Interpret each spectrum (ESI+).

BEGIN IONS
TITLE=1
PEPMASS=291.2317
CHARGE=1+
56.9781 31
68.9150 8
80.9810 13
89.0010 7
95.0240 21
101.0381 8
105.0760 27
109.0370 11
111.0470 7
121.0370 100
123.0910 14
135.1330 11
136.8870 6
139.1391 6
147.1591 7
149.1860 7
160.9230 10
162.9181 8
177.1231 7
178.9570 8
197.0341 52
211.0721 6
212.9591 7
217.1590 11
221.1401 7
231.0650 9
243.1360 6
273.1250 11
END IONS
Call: Tentative composition C19H31O2+. Much of the strong signal is not assigned to this ion. Observed at 52.8 min.

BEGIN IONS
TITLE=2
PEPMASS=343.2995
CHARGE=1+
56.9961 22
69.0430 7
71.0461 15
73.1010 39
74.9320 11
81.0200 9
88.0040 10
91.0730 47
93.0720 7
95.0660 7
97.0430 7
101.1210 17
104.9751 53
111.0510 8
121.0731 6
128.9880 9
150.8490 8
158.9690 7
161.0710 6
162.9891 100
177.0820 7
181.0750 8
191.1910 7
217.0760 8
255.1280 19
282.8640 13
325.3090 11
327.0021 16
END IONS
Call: Unknown. Observed at 52.8 min.

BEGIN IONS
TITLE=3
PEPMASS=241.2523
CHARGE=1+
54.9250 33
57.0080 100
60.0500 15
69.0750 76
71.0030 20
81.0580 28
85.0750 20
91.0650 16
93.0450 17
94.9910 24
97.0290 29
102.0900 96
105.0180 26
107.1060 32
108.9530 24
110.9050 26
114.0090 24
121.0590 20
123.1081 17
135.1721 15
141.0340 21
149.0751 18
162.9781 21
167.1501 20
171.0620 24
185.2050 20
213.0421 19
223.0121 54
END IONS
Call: No confident match or formula. Observed at 52.8 min.

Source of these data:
Sample origin: Homo sapiens
Mass spectrometer: Orbitrap Eclipse
Preparation in this study: NIST SRM 1950 plasma lipid extract, capillary nanoLC, nanoelectrospray, Orbitrap Eclipse; data-dependent MS/MS acquired in Orbitrap or linear ion trap.
Material: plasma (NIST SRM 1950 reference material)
Method: MS/MS in quadrupole linear ion trap
Project: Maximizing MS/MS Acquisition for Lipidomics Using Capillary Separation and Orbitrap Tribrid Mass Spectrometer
